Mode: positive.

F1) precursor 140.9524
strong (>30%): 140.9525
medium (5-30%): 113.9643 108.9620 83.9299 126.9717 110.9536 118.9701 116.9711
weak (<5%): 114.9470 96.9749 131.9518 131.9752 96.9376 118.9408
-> Likely inorganic or metal-containing ion. RT 802 s.

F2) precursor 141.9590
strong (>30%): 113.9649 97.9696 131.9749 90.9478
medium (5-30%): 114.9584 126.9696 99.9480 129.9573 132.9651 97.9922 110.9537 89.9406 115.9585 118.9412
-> Likely inorganic or metal-containing ion. RT 804 s.

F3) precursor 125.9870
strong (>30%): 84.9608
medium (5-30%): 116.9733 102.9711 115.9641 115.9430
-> Likely inorganic or metal-containing ion. RT 804 s.

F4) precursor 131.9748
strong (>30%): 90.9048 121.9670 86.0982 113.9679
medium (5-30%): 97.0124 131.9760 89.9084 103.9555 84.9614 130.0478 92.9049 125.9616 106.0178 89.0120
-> Likely inorganic or metal-containing ion. RT 807 s.

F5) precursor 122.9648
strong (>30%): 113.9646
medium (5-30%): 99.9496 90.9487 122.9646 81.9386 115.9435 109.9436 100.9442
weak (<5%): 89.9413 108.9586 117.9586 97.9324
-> Likely inorganic or metal-containing ion. RT 809 s.

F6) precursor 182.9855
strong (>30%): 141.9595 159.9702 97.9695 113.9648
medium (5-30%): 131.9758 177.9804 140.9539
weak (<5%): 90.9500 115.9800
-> Likely inorganic or metal-containing ion. RT 810 s.

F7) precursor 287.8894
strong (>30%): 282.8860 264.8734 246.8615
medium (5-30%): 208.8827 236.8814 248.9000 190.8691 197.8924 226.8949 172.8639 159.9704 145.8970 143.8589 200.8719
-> Likely inorganic or metal-containing ion. RT 813 s.

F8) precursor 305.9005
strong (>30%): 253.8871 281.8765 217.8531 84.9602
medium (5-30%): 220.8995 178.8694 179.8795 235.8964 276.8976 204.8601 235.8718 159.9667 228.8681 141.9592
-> Likely inorganic or metal-containing ion. RT 814 s.

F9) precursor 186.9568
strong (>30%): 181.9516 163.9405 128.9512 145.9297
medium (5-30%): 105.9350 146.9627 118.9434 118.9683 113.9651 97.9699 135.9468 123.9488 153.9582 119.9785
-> Likely inorganic or metal-containing ion. RT 815 s.

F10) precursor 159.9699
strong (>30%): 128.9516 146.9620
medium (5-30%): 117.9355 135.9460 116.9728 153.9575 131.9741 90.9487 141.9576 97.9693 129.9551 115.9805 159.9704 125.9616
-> Likely inorganic or metal-containing ion. RT 817 s.

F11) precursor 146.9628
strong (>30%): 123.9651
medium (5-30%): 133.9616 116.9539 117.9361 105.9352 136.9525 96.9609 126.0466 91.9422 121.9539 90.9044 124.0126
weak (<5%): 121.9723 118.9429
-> Likely inorganic or metal-containing ion. RT 818 s.

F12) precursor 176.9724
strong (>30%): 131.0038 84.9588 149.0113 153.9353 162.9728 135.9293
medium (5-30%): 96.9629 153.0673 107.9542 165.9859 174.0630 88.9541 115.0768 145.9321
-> Likely inorganic or metal-containing ion. RT 819 s.

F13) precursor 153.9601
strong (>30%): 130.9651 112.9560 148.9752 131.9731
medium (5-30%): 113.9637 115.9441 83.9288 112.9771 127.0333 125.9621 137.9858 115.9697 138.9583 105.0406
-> Likely inorganic or metal-containing ion. RT 821 s.

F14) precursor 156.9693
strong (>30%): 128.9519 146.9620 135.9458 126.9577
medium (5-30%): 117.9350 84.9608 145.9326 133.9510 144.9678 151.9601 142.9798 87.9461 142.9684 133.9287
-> Likely inorganic or metal-containing ion. RT 822 s.

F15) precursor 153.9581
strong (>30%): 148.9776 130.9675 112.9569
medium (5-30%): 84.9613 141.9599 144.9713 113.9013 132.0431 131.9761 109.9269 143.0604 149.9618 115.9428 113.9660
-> Likely inorganic or metal-containing ion. RT 822 s.

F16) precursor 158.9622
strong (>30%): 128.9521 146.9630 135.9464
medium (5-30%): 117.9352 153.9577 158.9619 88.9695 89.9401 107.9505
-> Likely inorganic or metal-containing ion. RT 823 s.

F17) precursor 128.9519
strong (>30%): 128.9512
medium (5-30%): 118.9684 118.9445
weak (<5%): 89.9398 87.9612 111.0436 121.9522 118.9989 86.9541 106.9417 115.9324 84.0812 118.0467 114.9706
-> Likely inorganic or metal-containing ion. RT 825 s.

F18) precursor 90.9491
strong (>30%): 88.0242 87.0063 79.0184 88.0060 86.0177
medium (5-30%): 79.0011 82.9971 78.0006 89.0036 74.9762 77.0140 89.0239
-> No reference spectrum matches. No confident formula. RT 827 s.

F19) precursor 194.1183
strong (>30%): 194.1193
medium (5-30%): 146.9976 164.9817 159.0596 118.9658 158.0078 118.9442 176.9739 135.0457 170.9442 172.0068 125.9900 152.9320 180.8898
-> Ion formula probably C11H16NO2+. A better scan would help confirm this. Some main peaks are unassigned, so the spectrum may be mixed. RT 830 s.

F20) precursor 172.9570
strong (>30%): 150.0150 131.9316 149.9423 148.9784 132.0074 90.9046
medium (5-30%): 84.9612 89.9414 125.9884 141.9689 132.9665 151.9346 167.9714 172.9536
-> Likely inorganic or metal-containing ion. RT 835 s.

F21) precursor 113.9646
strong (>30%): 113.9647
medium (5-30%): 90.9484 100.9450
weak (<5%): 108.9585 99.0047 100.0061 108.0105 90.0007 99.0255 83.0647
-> Reads as iron adduct ion (FeC2H4NO+). RT 836 s.

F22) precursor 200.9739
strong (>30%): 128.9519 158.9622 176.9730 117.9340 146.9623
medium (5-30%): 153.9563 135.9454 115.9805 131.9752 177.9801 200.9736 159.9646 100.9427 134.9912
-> Likely inorganic or metal-containing ion. RT 836 s.

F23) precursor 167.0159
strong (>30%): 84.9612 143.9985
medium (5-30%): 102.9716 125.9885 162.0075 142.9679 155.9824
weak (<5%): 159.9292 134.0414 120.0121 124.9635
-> Reads as manganese adduct ion (MnC6H10NO+). RT 836 s.

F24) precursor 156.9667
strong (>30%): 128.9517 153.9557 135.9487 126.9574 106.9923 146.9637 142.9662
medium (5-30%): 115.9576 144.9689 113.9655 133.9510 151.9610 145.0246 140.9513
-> Likely inorganic or metal-containing ion. RT 837 s.

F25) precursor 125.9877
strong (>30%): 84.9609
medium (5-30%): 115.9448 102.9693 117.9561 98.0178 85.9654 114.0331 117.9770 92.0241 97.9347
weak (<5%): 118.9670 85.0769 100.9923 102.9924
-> Likely inorganic or metal-containing ion. RT 839 s.

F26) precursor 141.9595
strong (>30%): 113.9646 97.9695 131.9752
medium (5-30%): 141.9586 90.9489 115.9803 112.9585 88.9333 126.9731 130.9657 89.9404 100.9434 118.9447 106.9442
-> Likely inorganic or metal-containing ion. RT 840 s.

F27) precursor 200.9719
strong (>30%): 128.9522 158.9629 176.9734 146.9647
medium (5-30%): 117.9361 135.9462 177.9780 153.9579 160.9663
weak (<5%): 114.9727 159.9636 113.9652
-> Likely inorganic or metal-containing ion. RT 840 s.

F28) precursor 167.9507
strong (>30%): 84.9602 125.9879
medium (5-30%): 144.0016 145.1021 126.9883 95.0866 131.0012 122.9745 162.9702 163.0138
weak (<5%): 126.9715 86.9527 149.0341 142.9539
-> Likely inorganic or metal-containing ion. RT 840 s.

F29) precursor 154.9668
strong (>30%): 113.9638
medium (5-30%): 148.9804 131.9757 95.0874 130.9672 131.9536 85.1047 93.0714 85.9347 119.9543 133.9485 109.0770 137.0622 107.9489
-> Likely inorganic or metal-containing ion. RT 841 s.

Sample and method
Sample origin: Mus musculus
Acquired on: maXis 4G
This injection: extract: methanol; dose: undiluted; material: portal vein blood plasma; setting: specific-pathogen-free
Study: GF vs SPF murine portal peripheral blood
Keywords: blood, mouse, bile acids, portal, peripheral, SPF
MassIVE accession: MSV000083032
